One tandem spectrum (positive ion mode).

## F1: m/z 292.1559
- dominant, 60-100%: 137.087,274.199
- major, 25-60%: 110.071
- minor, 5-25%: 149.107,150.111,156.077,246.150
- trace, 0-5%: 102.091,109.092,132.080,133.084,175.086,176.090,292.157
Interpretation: Fragments with one fitting formula: 149.107 C9H13N2+, 110.071 C5H8N3+. Often a marker: 110.071 (histidine immonium); isomers are possible. Retention time: 4.2 min.

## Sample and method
Sample origin: Nicotiana benthamiana
Mass spectrometer: Q Exactive
Treatment: fed cinnamic acid-d6
Genotype: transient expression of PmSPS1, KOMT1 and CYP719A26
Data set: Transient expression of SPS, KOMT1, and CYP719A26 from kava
Tags: PmCYP719A26, kava
